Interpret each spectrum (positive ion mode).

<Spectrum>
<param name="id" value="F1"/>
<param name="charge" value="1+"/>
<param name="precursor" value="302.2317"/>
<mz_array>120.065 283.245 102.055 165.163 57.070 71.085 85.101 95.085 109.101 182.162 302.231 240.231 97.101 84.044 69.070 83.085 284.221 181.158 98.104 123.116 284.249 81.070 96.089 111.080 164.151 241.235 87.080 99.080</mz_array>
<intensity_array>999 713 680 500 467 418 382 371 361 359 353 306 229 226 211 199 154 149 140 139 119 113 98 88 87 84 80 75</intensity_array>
<label>"C4H10NO3+" "" "C4H8NO2+" "C12H21+" "C4H9+" "C5H11+" "C6H13+" "C7H11+" "C8H13+" "" "precursor" "C15H30NO+" "C7H13+" "C4H6NO+" "C5H9+" "C6H11+" "C16H30NO3+" "C12H21O+" "" "" "" "C6H9+" "" "C7H11O+" "" "" "C5H11O+" "C6H11O+"</label>
</Spectrum>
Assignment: C16H32NO4+; most likely C16H31NO4 as [M+H]+. No structure assigned. (p = 0.84). Eluted at 321 s.

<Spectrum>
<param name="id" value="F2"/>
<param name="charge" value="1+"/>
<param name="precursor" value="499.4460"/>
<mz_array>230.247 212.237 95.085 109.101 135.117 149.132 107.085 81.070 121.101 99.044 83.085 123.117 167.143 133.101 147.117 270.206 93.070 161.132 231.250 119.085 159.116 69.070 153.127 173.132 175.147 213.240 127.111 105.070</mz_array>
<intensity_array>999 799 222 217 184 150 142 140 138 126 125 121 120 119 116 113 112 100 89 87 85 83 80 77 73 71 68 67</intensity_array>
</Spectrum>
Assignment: Tentative formulas, best first: C29H59N2O4+, score 0.59. Assuming C29H59N2O4+: fragment formulas: 270.206 C15H28NO3+, 230.247 C14H32NO+, 212.237 C14H30N+, 175.147 C13H19+, 173.132 C13H17+, 167.143 C11H19O+, 161.132 C12H17+, 159.116 C12H15+, 153.127 C10H17O+, 149.132 C11H17+, 147.117 C11H15+, 135.117 C10H15+, 133.101 C10H13+, 127.111 C8H15O+, 119.085 C9H11+, 109.101 C8H13+, 107.085 C8H11+, 105.070 C8H9+, 99.044 C5H7O2+, 95.085 C7H11+, 93.070 C7H9+, 83.085 C6H11+, 81.070 C6H9+, 69.070 C5H9+. Eluted at 323 s.

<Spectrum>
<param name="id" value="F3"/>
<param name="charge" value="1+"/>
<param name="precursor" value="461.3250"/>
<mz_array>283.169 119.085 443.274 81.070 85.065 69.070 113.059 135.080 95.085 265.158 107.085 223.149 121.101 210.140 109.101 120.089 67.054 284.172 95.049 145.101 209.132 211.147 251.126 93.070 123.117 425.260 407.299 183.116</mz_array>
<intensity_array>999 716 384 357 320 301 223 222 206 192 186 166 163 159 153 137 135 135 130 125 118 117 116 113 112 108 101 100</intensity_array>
<label>"" "C9H11+" "" "C6H9+" "C5H9O+" "C5H9+" "C6H9O2+" "C9H11O+" "C7H11+" "" "C8H11+" "" "" "C16H18+•" "C8H13+" "" "C5H7+" "" "C6H7O+" "C11H13+" "C16H17+" "C16H19+" "C14H19O4+" "C7H9+" "" "" "" "C14H15+"</label>
</Spectrum>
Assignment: Tentative composition C28H45O5+. A better scan would help confirm this. (p = 0.76). Eluted at 332 s.

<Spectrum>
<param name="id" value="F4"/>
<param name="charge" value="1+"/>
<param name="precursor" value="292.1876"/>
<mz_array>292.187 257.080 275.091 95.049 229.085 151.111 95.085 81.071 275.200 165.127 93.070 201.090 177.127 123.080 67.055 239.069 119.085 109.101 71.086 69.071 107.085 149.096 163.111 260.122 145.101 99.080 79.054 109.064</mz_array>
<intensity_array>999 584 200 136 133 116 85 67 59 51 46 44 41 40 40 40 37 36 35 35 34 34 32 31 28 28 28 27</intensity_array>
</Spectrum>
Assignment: Composition C15H27NNaO3+; not identified further. This ion alone may not settle the call. Eluted at 334 s.

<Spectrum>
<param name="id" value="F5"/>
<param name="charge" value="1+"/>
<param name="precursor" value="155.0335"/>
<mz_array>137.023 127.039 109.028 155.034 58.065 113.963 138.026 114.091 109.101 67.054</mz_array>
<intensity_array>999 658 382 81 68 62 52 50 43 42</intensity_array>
<label>"C7H5O3+" "C6H7O3+" "C6H5O2+" "precursor" "" "" "" "" "" "C5H7+"</label>
</Spectrum>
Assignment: C7H7O4+; most likely C7H6O4 as [M+H]+. No structure assigned. (p = 0.90). Eluted at 336 s.

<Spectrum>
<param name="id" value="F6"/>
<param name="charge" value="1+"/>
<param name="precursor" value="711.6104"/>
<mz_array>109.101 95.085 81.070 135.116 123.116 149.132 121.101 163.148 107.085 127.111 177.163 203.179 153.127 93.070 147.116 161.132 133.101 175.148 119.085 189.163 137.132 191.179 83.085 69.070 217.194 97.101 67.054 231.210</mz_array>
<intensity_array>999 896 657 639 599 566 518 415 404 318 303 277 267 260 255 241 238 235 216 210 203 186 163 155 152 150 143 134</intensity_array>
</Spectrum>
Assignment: Tentative formulas, best first: C43H83O7+, score 0.82. Top candidate: [M+H]+ of C43H82O7. Assuming C43H83O7+: peaks explained: 231.210 C17H27+, 217.194 C16H25+, 203.179 C15H23+, 191.179 C14H23+, 189.163 C14H21+, 177.163 C13H21+, 175.148 C13H19+, 163.148 C12H19+, 161.132 C12H17+, 153.127 C10H17O+, 149.132 C11H17+, 147.116 C11H15+, 137.132 C10H17+, 135.116 C10H15+, 133.101 C10H13+, 127.111 C8H15O+, 119.085 C9H11+, 109.101 C8H13+, 107.085 C8H11+, 97.101 C7H13+, 95.085 C7H11+, 93.070 C7H9+, 83.085 C6H11+, 81.070 C6H9+, 69.070 C5H9+, 67.054 C5H7+. Eluted at 344 s.

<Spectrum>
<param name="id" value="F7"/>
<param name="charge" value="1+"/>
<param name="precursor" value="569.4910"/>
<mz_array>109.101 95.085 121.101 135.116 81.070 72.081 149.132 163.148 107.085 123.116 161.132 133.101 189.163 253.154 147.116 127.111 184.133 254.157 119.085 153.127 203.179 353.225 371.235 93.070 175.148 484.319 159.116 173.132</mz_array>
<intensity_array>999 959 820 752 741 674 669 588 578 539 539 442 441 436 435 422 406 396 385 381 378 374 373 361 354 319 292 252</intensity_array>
<label>"C8H13+" "C7H11+" "" "C10H15+" "C6H9+" "" "C11H17+" "C12H19+" "C8H11+" "" "C12H17+" "C10H13+" "C14H21+" "" "C11H15+" "C8H15O+" "" "" "C9H11+" "C10H17O+" "C15H23+" "" "" "C7H9+" "C13H19+" "" "C12H15+" "C13H17+"</label>
</Spectrum>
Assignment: Tentative composition C38H65O3+. This ion alone may not settle the call. (p = 0.74). Eluted at 349 s.

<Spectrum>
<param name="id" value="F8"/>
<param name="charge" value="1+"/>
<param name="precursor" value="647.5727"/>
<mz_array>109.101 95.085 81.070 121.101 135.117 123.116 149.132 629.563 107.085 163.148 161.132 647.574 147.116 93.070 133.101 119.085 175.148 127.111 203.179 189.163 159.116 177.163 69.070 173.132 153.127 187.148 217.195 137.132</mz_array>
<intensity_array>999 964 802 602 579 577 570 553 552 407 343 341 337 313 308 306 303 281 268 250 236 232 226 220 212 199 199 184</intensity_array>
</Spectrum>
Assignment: Precursor loses H2O to 629.563. Tentative formulas, best first: C45H75O2+, score 0.89. Assuming C45H75O2+: fragments: 629.563 C45H73O+, 217.195 C16H25+, 203.179 C15H23+, 189.163 C14H21+, 187.148 C14H19+, 177.163 C13H21+, 175.148 C13H19+, 173.132 C13H17+, 163.148 C12H19+, 161.132 C12H17+, 159.116 C12H15+, 153.127 C10H17O+, 149.132 C11H17+, 147.116 C11H15+, 137.132 C10H17+, 135.117 C10H15+, 133.101 C10H13+, 127.111 C8H15O+, 119.085 C9H11+, 109.101 C8H13+, 107.085 C8H11+, 95.085 C7H11+, 93.070 C7H9+, 81.070 C6H9+, 69.070 C5H9+. Eluted at 350 s.

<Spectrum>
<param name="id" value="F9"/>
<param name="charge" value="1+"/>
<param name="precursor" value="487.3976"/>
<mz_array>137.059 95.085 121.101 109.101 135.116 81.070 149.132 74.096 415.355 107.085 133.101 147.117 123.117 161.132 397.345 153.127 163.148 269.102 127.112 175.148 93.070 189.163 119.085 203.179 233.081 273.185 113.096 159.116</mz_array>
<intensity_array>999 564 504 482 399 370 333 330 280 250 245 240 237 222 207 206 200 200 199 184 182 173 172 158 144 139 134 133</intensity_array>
<label>"C8H9O2+" "C7H11+" "" "C8H13+" "C10H15+" "C6H9+" "C11H17+" "" "C28H47O2+" "C8H11+" "C10H13+" "C11H15+" "" "C12H17+" "C28H45O+" "C10H17O+" "C12H19+" "" "C8H15O+" "C13H19+" "C7H9+" "C14H21+" "C9H11+" "C15H23+" "" "" "C7H13O+" "C12H15+"</label>
</Spectrum>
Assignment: C28H55O6+; most likely C28H54O6 as [M+H]+. No structure assigned. Class: Prenol lipids. (p = 0.88). Eluted at 352 s.

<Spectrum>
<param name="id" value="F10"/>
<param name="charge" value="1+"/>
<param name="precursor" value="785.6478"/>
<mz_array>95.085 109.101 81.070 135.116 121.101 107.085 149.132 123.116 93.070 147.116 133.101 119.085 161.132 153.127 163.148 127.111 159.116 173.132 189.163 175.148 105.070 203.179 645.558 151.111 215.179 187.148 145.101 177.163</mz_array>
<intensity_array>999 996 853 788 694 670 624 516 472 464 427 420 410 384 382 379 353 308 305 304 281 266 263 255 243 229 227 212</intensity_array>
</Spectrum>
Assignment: By mass alone: 173.132 C13H17+, 163.148 C12H19+, 161.132 C12H17+, 159.116 C12H15+, 153.127 C10H17O+, 151.111 C10H15O+, 149.132 C11H17+, 147.116 C11H15+, 145.101 C11H13+, 135.116 C10H15+, 133.101 C10H13+, 127.111 C8H15O+, 119.085 C9H11+, 109.101 C8H13+, 107.085 C8H11+, 105.070 C8H9+, 95.085 C7H11+, 93.070 C7H9+, 81.070 C6H9+. Eluted at 355 s.

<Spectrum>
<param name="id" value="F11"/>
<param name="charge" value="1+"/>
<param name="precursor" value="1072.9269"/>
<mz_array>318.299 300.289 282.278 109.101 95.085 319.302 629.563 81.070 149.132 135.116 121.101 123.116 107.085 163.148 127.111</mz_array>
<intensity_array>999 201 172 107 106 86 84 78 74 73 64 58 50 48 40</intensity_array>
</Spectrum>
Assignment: By mass alone: 149.132 C11H17+, 135.116 C10H15+, 109.101 C8H13+, 95.085 C7H11+, 81.070 C6H9+. Eluted at 359 s.

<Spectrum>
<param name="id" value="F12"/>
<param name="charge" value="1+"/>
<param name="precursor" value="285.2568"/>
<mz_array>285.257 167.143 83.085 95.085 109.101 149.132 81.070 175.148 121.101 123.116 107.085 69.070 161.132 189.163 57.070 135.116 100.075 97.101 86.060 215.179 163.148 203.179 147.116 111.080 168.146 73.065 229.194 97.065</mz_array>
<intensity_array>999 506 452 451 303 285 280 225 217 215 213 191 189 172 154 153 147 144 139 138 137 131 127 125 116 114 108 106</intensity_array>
<label>"precursor" "" "C6H11+" "C7H11+" "C8H13+" "C11H17+" "C6H9+" "C13H19+" "" "" "C8H11+" "C5H9+" "C12H17+" "C14H21+" "C4H9+" "C10H15+" "" "C7H13+" "" "C16H23+" "C12H19+" "C15H23+" "C11H15+" "" "" "" "C17H25+" ""</label>
</Spectrum>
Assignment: Tentative composition C21H33+. (p = 0.82). Eluted at 360 s.
Ranked candidates: 0.16 pregnanediol, CC(O)C1CCC2C3CCC4CC(O)CCC4(C)C3CCC12C as [M+H-2H2O]+ | 0.06 C=C1CCC2C3CC=C4CC(C)CCC4(C)C3CCC12C as [M+H]+ | 0.05 5alpha-pregnene-3beta-ol, C=CC1CCC2C3CCC4CC(O)CCC4(C)C3CCC12C as [M+H-H2O]+ | 0.73 something else

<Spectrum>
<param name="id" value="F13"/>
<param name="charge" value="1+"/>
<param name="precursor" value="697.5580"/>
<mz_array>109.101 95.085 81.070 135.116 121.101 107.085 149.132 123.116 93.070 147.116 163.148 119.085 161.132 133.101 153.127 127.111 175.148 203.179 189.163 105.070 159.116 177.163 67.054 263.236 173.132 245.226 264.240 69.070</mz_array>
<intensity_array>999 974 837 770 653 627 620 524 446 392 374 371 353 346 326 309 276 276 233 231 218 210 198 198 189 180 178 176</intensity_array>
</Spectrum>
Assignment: Tentative formulas, best first: C41H77O8+, score 0.58. Top candidate: [M+H]+ of C41H76O8. Assuming C41H77O8+: main product ions: 263.236 C18H31O+, 245.226 C18H29+, 203.179 C15H23+, 189.163 C14H21+, 177.163 C13H21+, 175.148 C13H19+, 173.132 C13H17+, 163.148 C12H19+, 161.132 C12H17+, 159.116 C12H15+, 153.127 C10H17O+, 149.132 C11H17+, 147.116 C11H15+, 135.116 C10H15+, 133.101 C10H13+, 127.111 C8H15O+, 119.085 C9H11+, 109.101 C8H13+, 107.085 C8H11+, 105.070 C8H9+, 95.085 C7H11+, 93.070 C7H9+, 81.070 C6H9+, 69.070 C5H9+, 67.054 C5H7+. Eluted at 367 s.

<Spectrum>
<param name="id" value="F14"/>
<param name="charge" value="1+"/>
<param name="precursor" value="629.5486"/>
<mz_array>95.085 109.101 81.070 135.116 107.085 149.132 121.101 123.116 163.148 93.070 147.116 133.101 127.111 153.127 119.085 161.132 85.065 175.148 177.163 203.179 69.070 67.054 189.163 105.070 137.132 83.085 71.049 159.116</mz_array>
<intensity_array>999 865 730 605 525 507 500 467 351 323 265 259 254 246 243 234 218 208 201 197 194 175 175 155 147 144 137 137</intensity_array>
<label>"C7H11+" "C8H13+" "C6H9+" "C10H15+" "C8H11+" "C11H17+" "" "" "C12H19+" "C7H9+" "C11H15+" "C10H13+" "C8H15O+" "C10H17O+" "C9H11+" "C12H17+" "C5H9O+" "C13H19+" "C13H21+" "C15H23+" "C5H9+" "C5H7+" "C14H21+" "C8H9+" "C10H17+" "C6H11+" "C4H7O+" "C12H15+"</label>
</Spectrum>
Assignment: Tentative composition C41H73O4+. (p = 0.82). Eluted at 372 s.

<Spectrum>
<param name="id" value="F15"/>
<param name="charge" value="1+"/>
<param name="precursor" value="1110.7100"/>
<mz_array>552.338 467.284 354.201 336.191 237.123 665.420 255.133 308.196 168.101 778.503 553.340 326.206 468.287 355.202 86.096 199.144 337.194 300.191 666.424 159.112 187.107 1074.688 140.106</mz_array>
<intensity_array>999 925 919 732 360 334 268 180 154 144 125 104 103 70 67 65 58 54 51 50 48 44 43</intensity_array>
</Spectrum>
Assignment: By mass alone: 159.112 C7H15N2O2+, 86.096 C5H12N+. Eluted at 385 s.

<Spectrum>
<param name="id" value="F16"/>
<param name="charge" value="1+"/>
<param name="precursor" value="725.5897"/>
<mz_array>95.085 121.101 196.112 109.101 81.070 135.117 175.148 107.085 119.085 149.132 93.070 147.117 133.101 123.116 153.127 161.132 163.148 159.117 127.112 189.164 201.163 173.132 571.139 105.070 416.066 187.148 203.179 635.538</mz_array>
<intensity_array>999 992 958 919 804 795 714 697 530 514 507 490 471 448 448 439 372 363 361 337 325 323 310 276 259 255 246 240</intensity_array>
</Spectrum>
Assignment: By mass alone: 173.132 C13H17+, 163.148 C12H19+, 161.132 C12H17+, 159.117 C12H15+, 153.127 C10H17O+, 149.132 C11H17+, 147.117 C11H15+, 135.117 C10H15+, 133.101 C10H13+, 127.112 C8H15O+, 119.085 C9H11+, 109.101 C8H13+, 107.085 C8H11+, 105.070 C8H9+, 95.085 C7H11+, 93.070 C7H9+, 81.070 C6H9+. Eluted at 388 s.

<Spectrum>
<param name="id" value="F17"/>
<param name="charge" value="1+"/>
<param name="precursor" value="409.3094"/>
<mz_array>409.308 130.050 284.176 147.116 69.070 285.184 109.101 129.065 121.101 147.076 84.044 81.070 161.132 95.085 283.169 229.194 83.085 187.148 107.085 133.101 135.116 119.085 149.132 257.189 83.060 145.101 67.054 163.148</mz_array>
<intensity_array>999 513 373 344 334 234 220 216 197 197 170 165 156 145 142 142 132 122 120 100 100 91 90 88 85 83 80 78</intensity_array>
<label>"precursor" "" "C19H24O2+•" "C11H15+" "C5H9+" "C19H25O2+" "C8H13+" "" "" "" "" "C6H9+" "C12H17+" "C7H11+" "C19H23O2+" "C17H25+" "C6H11+" "C14H19+" "C8H11+" "C10H13+" "C10H15+" "C9H11+" "C11H17+" "C18H25O+" "" "C11H13+" "C5H7+" "C12H19+"</label>
</Spectrum>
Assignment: Composition C28H41O2+; not identified further. A better scan would help confirm this. (p = 0.94). Eluted at 397 s.

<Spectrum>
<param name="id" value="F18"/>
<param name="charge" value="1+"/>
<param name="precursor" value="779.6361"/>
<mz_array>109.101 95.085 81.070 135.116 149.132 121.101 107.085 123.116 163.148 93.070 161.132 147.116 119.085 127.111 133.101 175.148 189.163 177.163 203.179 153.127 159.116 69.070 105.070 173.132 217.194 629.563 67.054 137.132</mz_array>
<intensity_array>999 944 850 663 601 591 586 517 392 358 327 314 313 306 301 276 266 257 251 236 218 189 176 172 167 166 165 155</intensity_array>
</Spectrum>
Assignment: By mass alone: 173.132 C13H17+, 163.148 C12H19+, 161.132 C12H17+, 159.116 C12H15+, 153.127 C10H17O+, 149.132 C11H17+, 147.116 C11H15+, 137.132 C10H17+, 135.116 C10H15+, 133.101 C10H13+, 127.111 C8H15O+, 119.085 C9H11+, 109.101 C8H13+, 107.085 C8H11+, 105.070 C8H9+, 95.085 C7H11+, 93.070 C7H9+, 81.070 C6H9+, 69.070 C5H9+, 67.054 C5H7+. Eluted at 401 s.

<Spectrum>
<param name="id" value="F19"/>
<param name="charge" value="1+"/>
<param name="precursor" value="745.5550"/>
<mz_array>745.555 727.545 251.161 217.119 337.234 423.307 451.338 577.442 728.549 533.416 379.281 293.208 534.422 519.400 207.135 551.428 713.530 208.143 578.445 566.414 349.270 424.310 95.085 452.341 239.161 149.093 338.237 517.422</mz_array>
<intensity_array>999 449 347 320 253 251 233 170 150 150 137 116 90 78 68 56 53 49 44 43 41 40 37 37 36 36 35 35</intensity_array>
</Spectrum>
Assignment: Precursor loses H2O to 727.545, CH4O to 713.530. By mass alone: 95.085 C7H11+. Eluted at 403 s.

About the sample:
Species: Alternaria
Acquired on: Q Exactive
Study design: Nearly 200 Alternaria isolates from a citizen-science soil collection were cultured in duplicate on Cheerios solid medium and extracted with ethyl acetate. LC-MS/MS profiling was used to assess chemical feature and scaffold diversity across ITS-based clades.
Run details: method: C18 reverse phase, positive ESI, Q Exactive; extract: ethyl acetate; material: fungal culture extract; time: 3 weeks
Study: Chemical and Genetic Fungal Diversity
